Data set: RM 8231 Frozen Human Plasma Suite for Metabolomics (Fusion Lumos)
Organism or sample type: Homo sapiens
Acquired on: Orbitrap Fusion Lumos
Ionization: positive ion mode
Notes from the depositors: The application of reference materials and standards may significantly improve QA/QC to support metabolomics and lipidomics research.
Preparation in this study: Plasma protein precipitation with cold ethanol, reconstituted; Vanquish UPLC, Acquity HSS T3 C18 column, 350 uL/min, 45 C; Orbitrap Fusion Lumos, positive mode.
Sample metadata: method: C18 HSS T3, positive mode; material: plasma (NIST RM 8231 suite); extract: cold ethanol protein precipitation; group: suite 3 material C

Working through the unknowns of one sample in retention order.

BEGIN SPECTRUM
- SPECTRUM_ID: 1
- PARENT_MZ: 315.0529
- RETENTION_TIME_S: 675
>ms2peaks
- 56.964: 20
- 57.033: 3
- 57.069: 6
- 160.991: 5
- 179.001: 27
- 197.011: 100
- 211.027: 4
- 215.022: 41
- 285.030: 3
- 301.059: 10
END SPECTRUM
Reads as metal adduct ion.

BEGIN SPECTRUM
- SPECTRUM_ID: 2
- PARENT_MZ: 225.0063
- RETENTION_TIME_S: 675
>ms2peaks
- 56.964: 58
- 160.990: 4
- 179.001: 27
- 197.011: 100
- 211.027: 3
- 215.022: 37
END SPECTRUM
Likely calcium adduct ion: CaC8H9O5+.

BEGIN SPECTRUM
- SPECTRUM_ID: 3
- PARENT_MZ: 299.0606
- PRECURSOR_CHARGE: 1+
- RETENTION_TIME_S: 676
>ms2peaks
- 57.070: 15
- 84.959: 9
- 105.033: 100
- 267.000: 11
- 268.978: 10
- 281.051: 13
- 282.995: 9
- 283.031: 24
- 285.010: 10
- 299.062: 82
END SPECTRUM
By mass alone: 57.070 C4H9+. Tentative formulas, best first: C10H11N4O7+ (44% of fragment height). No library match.

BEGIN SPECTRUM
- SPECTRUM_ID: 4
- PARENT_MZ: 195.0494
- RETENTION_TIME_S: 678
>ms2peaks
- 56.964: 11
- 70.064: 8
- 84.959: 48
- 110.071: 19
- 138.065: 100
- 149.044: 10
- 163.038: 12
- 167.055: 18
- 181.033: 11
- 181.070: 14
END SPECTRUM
Ion formula probably C6H11O7+. Much of the strong signal is not assigned to this ion.

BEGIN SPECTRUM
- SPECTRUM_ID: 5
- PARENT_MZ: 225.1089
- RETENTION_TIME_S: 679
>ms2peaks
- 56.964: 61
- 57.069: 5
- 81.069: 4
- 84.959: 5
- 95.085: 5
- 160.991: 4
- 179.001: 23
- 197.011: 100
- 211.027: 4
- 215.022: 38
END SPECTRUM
Ion formula probably C10H18NaO4+. This spectrum alone may not be enough to confirm it. Much of the strong signal is not assigned to this ion.

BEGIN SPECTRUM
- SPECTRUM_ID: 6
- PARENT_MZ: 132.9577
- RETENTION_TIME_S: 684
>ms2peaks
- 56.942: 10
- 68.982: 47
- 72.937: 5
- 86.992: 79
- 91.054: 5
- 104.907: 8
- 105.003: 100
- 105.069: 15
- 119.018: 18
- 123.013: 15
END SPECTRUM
No formula scored well. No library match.

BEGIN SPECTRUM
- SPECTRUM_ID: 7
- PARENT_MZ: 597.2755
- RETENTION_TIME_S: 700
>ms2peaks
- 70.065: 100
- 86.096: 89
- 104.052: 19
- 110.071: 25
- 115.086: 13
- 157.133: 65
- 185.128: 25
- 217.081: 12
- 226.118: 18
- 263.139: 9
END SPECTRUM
By mass alone: 157.133 C8H17N2O+, 115.086 C5H11N2O+, 110.071 C5H8N3+, 86.096 C5H12N+, 70.065 C4H8N+. No formula scored well. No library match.

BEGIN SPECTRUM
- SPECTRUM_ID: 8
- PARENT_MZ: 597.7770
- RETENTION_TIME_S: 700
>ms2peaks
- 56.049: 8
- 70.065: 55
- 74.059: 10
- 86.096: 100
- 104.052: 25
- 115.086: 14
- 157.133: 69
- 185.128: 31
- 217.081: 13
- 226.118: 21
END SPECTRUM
By mass alone: 157.133 C8H17N2O+, 115.086 C5H11N2O+, 86.096 C5H12N+, 74.059 C3H8NO+, 70.065 C4H8N+, 56.049 C3H6N+. No formula scored well. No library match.

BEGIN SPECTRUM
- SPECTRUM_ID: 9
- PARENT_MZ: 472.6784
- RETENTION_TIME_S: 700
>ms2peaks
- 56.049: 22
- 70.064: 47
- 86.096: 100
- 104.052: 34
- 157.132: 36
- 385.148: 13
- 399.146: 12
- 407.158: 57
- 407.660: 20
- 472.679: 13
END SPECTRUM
By mass alone: 157.132 C8H17N2O+, 86.096 C5H12N+, 70.064 C4H8N+, 56.049 C3H6N+. No formula scored well. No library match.

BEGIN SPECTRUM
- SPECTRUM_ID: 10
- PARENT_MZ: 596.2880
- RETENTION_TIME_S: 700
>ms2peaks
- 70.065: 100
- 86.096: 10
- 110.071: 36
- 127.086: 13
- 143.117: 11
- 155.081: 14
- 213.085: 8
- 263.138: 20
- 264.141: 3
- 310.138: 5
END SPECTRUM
By mass alone: 155.081 C7H11N2O2+, 143.117 C7H15N2O+, 127.086 C6H11N2O+, 110.071 C5H8N3+, 86.096 C5H12N+, 70.065 C4H8N+. Tentative formulas, best first: C31H42N5O5S+ (85% of fragment height). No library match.

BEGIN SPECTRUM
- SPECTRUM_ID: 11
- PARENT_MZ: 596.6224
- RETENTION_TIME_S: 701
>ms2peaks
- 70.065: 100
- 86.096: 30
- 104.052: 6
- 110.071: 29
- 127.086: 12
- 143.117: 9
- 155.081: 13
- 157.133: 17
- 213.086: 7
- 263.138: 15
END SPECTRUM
By mass alone: 157.133 C8H17N2O+, 155.081 C7H11N2O2+, 143.117 C7H15N2O+, 127.086 C6H11N2O+, 110.071 C5H8N3+, 86.096 C5H12N+, 70.065 C4H8N+. No formula scored well. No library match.

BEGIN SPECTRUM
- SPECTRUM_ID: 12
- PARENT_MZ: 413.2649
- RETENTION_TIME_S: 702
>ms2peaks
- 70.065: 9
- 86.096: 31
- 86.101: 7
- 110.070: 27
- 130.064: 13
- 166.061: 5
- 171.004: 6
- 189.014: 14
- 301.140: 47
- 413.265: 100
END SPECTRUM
By mass alone: 130.064 C9H8N+, 110.070 C5H8N3+, 86.096 C5H12N+, 70.065 C4H8N+. No formula scored well. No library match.

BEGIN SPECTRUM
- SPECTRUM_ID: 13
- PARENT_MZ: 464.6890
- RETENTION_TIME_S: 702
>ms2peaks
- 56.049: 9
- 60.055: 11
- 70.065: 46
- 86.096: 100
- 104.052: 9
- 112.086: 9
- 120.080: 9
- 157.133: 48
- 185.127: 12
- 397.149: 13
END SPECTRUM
By mass alone: 157.133 C8H17N2O+, 120.080 C8H10N+, 112.086 C5H10N3+, 86.096 C5H12N+, 70.065 C4H8N+, 56.049 C3H6N+. No formula scored well. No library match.

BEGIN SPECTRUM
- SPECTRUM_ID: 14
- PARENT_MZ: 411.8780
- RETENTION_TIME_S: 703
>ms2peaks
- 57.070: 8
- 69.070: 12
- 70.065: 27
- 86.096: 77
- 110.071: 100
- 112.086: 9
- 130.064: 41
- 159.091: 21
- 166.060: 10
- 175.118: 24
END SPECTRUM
By mass alone: 159.091 C10H11N2+, 130.064 C9H8N+, 112.086 C5H10N3+, 110.071 C5H8N3+, 86.096 C5H12N+, 70.065 C4H8N+, 69.070 C5H9+, 57.070 C4H9+. No formula scored well. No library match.

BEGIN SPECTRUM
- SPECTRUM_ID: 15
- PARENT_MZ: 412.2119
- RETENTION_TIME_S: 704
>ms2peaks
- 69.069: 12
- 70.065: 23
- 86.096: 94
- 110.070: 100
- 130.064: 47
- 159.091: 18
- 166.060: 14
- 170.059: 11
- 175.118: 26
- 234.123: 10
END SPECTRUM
By mass alone: 159.091 C10H11N2+, 130.064 C9H8N+, 110.070 C5H8N3+, 86.096 C5H12N+, 70.065 C4H8N+, 69.069 C5H9+. No formula scored well. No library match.

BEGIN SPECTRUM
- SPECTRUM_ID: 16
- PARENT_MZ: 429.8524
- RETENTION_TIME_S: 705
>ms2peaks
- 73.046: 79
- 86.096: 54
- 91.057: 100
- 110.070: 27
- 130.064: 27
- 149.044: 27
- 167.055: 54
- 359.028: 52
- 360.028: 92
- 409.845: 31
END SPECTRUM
Neutral losses: HF to 409.845. By mass alone: 130.064 C9H8N+, 110.070 C5H8N3+, 86.096 C5H12N+. No formula scored well. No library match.

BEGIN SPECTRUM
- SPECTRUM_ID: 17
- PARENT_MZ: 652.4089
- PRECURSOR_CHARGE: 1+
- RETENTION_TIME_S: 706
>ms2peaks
- 70.065: 8
- 87.044: 12 = C4H7O2+
- 89.059: 100 = C4H9O2+
- 91.057: 7
- 110.070: 11
- 133.085: 51 = C6H13O3+
- 177.111: 13 = C8H17O4+
- 234.124: 5
- 277.073: 5
- 360.033: 5
END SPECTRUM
Likely HO-PEG14-OH, OCCOCCOCCOCCOCCOCCOCCOCCOCCOCCOCCOCCOCCOCCO (C28H58O15, [M+NH4]+). Class: Organooxygen compounds.
Candidates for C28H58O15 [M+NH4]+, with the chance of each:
- 84% HO-PEG14-OH, OCCOCCOCCOCCOCCOCCOCCOCCOCCOCCOCCOCCOCCOCCO
- 16% something else

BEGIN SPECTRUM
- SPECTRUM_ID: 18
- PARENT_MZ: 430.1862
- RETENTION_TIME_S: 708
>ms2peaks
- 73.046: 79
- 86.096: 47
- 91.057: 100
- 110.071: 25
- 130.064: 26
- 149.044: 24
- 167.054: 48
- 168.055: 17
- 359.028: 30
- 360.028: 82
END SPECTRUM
By mass alone: 149.044 C5H9O5+, 130.064 C9H8N+, 110.071 C5H8N3+, 86.096 C5H12N+. No formula scored well. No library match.

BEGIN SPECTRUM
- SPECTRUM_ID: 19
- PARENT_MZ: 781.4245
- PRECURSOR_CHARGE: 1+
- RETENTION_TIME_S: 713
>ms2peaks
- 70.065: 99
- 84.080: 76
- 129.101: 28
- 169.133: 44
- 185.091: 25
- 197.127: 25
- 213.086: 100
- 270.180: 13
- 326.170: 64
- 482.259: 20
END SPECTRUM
By mass alone: 169.133 C9H17N2O+, 129.101 C6H13N2O+, 84.080 C5H10N+, 70.065 C4H8N+. No formula scored well. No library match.

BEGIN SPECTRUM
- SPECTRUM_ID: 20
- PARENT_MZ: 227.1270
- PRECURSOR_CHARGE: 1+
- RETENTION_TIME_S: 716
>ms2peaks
- 55.054: 100 = C4H7+
- 67.054: 32 = C5H7+
- 79.054: 36 = C6H7+
- 81.069: 27 = C6H9+
- 83.085: 31 = C6H11+
- 84.959: 21
- 97.100: 74 = C7H13+
- 107.085: 24 = C8H11+
- 125.095: 59 = C8H13O+
- 227.125: 41 = precursor
END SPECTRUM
Ion C12H19O4+, likely [M+H]+ of C12H18O4; structure open.
Candidates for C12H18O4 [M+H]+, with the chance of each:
- 15% C#CCOC(=O)CCCCCCCC(=O)O (in silico)
- 85% something else

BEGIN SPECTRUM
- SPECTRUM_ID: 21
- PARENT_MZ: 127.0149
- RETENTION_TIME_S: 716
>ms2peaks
- 53.038: 12
- 55.017: 18
- 57.033: 3
- 62.929: 7
- 71.049: 6
- 81.033: 5
- 98.983: 100 = H4O4P+ loss of C2H4
- 99.043: 3
- 109.028: 3
- 113.018: 6
END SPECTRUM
Likely Ethyl dihydrogen phosphate, CCOP(=O)(O)O (C2H7O4P, [M+H]+). Class: Organic phosphoric acids and derivatives.
Candidates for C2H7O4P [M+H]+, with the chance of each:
- 71% Ethyl dihydrogen phosphate, CCOP(=O)(O)O
- 3% CCOO[PH](=O)O (in silico)
- 26% something else

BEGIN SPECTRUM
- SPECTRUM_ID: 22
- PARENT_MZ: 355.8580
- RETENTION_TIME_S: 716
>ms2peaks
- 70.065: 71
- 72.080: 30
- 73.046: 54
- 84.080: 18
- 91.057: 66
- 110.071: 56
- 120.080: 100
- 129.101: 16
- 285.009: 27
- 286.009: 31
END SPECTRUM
By mass alone: 129.101 C6H13N2O+, 120.080 C8H10N+, 110.071 C5H8N3+, 84.080 C5H10N+, 72.080 C4H10N+, 70.065 C4H8N+. No formula scored well. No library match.

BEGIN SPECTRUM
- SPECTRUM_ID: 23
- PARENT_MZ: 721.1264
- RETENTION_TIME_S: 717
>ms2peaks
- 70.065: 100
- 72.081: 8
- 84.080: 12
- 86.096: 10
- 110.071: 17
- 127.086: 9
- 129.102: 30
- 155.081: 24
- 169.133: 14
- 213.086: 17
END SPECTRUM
By mass alone: 155.081 C7H11N2O2+, 129.102 C6H13N2O+, 127.086 C6H11N2O+, 110.071 C5H8N3+, 86.096 C5H12N+, 84.080 C5H10N+, 72.081 C4H10N+, 70.065 C4H8N+. No formula scored well. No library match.

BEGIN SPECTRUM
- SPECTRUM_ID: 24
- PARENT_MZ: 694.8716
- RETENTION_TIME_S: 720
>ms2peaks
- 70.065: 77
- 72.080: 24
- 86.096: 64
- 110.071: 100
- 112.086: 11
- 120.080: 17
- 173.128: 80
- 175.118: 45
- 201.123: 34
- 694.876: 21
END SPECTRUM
By mass alone: 173.128 C8H17N2O2+, 120.080 C8H10N+, 112.086 C5H10N3+, 110.071 C5H8N3+, 86.096 C5H12N+, 72.080 C4H10N+, 70.065 C4H8N+. No formula scored well. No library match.

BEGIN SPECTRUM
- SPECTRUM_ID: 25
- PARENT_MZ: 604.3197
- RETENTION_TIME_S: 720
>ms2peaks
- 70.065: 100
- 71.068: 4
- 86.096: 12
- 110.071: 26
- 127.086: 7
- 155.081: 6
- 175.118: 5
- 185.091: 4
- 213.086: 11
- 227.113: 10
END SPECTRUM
By mass alone: 155.081 C7H11N2O2+, 127.086 C6H11N2O+, 110.071 C5H8N3+, 86.096 C5H12N+, 70.065 C4H8N+. No formula scored well. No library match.

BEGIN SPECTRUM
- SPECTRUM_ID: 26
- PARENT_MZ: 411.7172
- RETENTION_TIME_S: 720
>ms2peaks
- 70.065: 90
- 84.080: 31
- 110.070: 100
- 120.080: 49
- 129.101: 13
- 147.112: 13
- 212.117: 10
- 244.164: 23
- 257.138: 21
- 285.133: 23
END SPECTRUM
By mass alone: 147.112 C6H15N2O2+, 129.101 C6H13N2O+, 120.080 C8H10N+, 110.070 C5H8N3+, 84.080 C5H10N+, 70.065 C4H8N+. No formula scored well. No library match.

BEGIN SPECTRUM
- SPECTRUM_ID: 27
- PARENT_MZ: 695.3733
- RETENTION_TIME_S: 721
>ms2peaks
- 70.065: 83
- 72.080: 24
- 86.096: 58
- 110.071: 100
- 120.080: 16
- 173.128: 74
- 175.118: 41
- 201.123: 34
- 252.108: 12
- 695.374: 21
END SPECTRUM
By mass alone: 120.080 C8H10N+, 110.071 C5H8N3+, 86.096 C5H12N+, 72.080 C4H10N+, 70.065 C4H8N+. No formula scored well. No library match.

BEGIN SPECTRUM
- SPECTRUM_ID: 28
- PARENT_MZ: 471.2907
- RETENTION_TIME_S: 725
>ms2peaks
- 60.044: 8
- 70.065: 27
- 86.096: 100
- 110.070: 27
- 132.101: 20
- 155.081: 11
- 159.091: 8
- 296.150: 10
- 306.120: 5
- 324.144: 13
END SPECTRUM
By mass alone: 159.091 C10H11N2+, 155.081 C7H11N2O2+, 132.101 C6H14NO2+, 110.070 C5H8N3+, 86.096 C5H12N+, 70.065 C4H8N+, 60.044 C2H6NO+. Tentative formulas, best first: C21H39N6O6+ (88% of fragment height). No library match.

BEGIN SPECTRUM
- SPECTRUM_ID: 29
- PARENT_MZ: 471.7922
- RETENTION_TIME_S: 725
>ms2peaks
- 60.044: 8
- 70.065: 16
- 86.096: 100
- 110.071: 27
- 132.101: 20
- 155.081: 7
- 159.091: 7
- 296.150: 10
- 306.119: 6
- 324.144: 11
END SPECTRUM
By mass alone: 159.091 C10H11N2+, 155.081 C7H11N2O2+, 132.101 C6H14NO2+, 110.071 C5H8N3+, 86.096 C5H12N+, 70.065 C4H8N+, 60.044 C2H6NO+. No formula scored well. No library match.

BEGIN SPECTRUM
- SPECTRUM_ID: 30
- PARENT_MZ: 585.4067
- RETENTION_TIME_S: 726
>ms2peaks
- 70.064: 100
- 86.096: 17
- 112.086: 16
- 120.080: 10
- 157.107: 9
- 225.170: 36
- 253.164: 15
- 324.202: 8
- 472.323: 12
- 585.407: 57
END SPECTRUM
By mass alone: 157.107 C6H13N4O+, 120.080 C8H10N+, 112.086 C5H10N3+, 86.096 C5H12N+, 70.064 C4H8N+. No formula scored well. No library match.
